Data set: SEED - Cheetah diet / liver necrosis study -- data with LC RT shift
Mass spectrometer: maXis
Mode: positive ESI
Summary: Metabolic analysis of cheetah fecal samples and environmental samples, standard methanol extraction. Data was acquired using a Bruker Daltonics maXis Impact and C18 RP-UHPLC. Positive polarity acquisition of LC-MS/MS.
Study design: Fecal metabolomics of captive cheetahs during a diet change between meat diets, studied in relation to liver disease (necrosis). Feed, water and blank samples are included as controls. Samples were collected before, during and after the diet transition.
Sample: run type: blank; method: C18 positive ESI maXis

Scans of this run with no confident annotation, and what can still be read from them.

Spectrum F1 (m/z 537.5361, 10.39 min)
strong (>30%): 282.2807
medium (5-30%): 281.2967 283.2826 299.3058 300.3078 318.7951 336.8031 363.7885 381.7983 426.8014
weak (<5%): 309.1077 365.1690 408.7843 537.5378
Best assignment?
Ion formula C34H69N2O2+; adduct and structure open.

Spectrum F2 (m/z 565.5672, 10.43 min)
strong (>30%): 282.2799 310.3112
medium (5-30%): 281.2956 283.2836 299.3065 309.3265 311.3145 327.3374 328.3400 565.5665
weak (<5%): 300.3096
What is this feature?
Likely N-[2-(hexadecanoylamino)ethyl]octadecanamide, CCCCCCCCCCCCCCCCCC(=O)NCCNC(=O)CCCCCCCCCCCCCCC or a close isomer (C36H72N2O2, [M+H]+). Class: Fatty Acyls.
Assigned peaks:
  565.5665 C36H73N2O2+ precursor
  327.3374 C20H43N2O+
  310.3112 C20H40NO+
  309.3265 C20H41N2+
  299.3065 C18H39N2O+
  282.2799 C18H36NO+
  281.2956 C18H37N2+
Ranked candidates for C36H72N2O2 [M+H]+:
  N-[2-(hexadecanoylamino)ethyl]octadecanamide, CCCCCCCCCCCCCCCCCC(=O)NCCNC(=O)CCCCCCCCCCCCCCC, p=0.73
  something else, p=0.27

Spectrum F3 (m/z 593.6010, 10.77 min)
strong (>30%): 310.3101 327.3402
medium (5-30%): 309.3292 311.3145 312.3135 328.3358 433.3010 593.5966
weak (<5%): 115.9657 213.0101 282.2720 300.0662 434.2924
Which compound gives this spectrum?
Ion formula probably C38H77N2O2+. This spectrum alone may not be enough to confirm it.
Assigned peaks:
  593.5966 C38H77N2O2+ precursor
  310.3101 C20H40NO+
Ranked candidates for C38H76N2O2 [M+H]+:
  CCCCCCCCCCCCCCCCCC(=O)NCCNC(=O)CCCCCCCCCCCCCCCCC, p=0.39
  something else, p=0.61

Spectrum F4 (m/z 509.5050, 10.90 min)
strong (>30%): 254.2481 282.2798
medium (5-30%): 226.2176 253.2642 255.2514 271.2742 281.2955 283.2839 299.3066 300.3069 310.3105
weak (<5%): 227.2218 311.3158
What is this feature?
Tentatively N-[2-(tetradecanoylamino)ethyl]hexadecanamide, CCCCCCCCCCCCCCCC(=O)NCCNC(=O)CCCCCCCCCCCCC or a related isomer (C32H64N2O2, [M+H]+). Class: Fatty Acyls.
Assigned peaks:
  310.3105 C20H40NO+
  299.3066 C18H39N2O+
  282.2798 C18H36NO+
  281.2955 C18H37N2+
  271.2742 C16H35N2O+
  254.2481 C16H32NO+
  253.2642 C16H33N2+
  226.2176 C14H28NO+
Ranked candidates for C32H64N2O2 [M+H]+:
  N-[2-(tetradecanoylamino)ethyl]hexadecanamide, CCCCCCCCCCCCCCCC(=O)NCCNC(=O)CCCCCCCCCCCCC, p=0.50
  something else, p=0.50

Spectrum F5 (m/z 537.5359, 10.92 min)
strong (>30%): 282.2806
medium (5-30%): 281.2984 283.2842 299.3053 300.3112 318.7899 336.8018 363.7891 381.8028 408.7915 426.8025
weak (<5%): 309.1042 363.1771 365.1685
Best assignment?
Ion formula C34H69N2O2+; adduct and structure open. This scan alone may not settle the call.

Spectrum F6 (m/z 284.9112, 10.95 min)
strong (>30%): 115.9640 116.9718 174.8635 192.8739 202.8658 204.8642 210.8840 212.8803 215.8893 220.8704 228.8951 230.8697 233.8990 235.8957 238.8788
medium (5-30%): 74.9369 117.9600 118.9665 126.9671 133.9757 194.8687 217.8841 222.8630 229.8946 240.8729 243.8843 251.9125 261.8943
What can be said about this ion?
Likely inorganic or metal-containing ion.

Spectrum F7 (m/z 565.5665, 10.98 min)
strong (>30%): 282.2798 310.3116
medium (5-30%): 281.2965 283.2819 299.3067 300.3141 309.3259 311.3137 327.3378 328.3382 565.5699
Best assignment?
Likely N-[2-(hexadecanoylamino)ethyl]octadecanamide, CCCCCCCCCCCCCCCCCC(=O)NCCNC(=O)CCCCCCCCCCCCCCC or a close isomer (C36H72N2O2, [M+H]+). Class: Fatty Acyls.
Assigned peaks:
  565.5699 C36H73N2O2+ precursor
  327.3378 C20H43N2O+
  310.3116 C20H40NO+
  309.3259 C20H41N2+
  299.3067 C18H39N2O+
  282.2798 C18H36NO+
  281.2965 C18H37N2+
Ranked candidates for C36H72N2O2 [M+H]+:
  N-[2-(hexadecanoylamino)ethyl]octadecanamide, CCCCCCCCCCCCCCCCCC(=O)NCCNC(=O)CCCCCCCCCCCCCCC, p=0.73
  something else, p=0.27

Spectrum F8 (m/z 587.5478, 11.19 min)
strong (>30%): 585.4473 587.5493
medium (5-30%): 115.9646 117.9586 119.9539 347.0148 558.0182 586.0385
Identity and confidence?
Ion formula C36H72N2NaO2+; adduct and structure open. Another ion of the same compound would help confirm this.
